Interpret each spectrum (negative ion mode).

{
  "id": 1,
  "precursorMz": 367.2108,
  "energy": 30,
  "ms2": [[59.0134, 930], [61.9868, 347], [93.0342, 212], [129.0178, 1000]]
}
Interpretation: Best ion formula, uncertain: C20H31O6-. Confidence 0.86. Eluted at 143 s.

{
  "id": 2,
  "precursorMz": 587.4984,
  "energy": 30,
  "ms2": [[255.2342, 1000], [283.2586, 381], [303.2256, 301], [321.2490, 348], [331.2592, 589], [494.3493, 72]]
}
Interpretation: Best ion formula, uncertain: C38H67O4-. This scan alone may not settle the call. Much of the strong signal is not assigned to this ion. Eluted at 144 s.

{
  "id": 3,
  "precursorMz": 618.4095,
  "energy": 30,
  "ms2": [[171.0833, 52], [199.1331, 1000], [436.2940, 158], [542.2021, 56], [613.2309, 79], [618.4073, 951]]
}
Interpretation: Ranked ion formulas (unconfirmed): C32H61NO8P- (76% of fragment height). Eluted at 141 s.

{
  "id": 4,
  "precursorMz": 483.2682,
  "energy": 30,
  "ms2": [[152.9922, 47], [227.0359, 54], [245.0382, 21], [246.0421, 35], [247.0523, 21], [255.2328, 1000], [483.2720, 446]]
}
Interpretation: A weak lead: LPG 16:0, C22H45O9P, [M-H]-. Confidence 0.64. Eluted at 140 s.

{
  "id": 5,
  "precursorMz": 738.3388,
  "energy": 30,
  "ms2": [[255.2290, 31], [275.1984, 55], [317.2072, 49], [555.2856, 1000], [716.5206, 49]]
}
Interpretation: No annotation. The spectrum may be mixed. Eluted at 142 s.

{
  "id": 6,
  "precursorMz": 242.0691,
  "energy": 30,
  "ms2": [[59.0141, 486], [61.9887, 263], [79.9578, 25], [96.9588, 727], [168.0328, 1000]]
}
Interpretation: Ranked ion formulas (unconfirmed): C7H16NO6S- (100% of fragment height). Fragments with one fitting formula: 59.0141 C2H3O2-. Eluted at 146 s.

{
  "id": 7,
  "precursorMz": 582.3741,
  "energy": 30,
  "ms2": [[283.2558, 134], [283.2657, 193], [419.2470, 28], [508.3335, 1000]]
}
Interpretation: Best ion formula, uncertain: C28H57NO9P-. This scan alone may not settle the call. Much of the strong signal is not assigned to this ion. Eluted at 142 s.

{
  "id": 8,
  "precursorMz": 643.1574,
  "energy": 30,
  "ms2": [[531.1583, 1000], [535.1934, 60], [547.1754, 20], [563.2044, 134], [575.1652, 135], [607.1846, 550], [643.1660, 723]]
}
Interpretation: Neutral losses: HCl to 607.1846, SO3 to 563.2044. Eluted at 148 s.

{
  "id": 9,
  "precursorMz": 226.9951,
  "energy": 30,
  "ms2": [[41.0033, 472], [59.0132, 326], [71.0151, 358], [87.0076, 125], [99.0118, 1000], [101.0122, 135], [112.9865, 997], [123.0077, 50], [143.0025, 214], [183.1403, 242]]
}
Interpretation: Best ion formula, uncertain: C6H8ClO7-. Confidence 0.53. Eluted at 146 s.
Ranked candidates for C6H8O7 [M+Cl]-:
  5-[(1S)-1,2-dihydroxyethyl]-3,4,5-trihydroxyfuran-2-one, O=C1OC(O)(C(O)CO)C(O)=C1O (0.09)
  O=C1OC(C(O)CO)C(O)=C1OO (0.06)
  other (0.85)

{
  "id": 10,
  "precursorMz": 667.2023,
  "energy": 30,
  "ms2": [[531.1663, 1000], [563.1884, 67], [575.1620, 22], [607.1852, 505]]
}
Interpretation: Best ion formula, uncertain: C34H35O14-. Confidence 0.57. Eluted at 141 s.

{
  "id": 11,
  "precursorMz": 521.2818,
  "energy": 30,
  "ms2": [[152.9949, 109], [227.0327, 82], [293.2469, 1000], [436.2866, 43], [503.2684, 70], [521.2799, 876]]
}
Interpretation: Ranked ion formulas (unconfirmed): C22H41N4O10- (100% of fragment height). Eluted at 142 s.

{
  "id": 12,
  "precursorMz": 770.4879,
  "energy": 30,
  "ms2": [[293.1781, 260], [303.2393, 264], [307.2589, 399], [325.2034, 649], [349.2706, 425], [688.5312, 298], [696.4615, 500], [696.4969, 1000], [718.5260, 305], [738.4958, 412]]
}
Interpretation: Best ion formula, uncertain: C41H73NO10P-. This scan alone may not settle the call. Confidence 0.75. Eluted at 143 s.
Ranked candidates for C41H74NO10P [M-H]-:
  CCCCCCCCC=CCCCCCCC=COC(COC(=O)CC=CCC1C(O)CC(O)C1C=CC(O)CCCCC)COP(=O)(O)OCCN (0.12)
  CCCCCCC=CCCCCCCCCC=COC(COC(=O)CC=CCC1C(O)CC(O)C1C=CC(O)CCCCC)COP(=O)(O)OCCN (0.10)
  CCCCCCC=CCCCCCCCCC=COCC(COP(=O)(O)OCCN)OC(=O)CC=CCC1C(O)CC(O)C1C=CC(O)CCCCC (0.05)
  CCCCCCCCC=CCCCCCCC=COCC(COP(=O)(O)OCCN)OC(=O)CC=CCC1C(O)CC(O)C1C=CC(O)CCCCC (0.04)
  other (0.69)

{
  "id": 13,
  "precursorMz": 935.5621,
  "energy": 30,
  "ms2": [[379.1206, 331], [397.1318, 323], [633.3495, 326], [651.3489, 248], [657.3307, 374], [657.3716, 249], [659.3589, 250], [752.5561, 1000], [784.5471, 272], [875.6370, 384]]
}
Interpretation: Best ion formula, uncertain: C51H84O13P-. Eluted at 144 s.

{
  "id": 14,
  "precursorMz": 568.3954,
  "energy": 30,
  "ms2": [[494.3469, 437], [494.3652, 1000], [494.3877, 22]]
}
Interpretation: Best ion formula, uncertain: C28H59NO8P-. This scan alone may not settle the call. Eluted at 144 s.

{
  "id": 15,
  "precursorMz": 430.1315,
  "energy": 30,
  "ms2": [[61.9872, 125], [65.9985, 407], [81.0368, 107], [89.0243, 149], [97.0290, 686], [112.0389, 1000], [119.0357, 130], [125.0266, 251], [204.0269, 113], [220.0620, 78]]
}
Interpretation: Ranked ion formulas (unconfirmed): C18H24NO11- (94% of fragment height). Eluted at 144 s.

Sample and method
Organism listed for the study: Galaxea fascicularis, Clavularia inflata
MS platform: ABI Sciex 6600 TripleTOF
Sample metadata: time: 72 h; method: HILIC, negative mode; treatment: heat stress (33 °C); material: whole coral holobiont
Dataset: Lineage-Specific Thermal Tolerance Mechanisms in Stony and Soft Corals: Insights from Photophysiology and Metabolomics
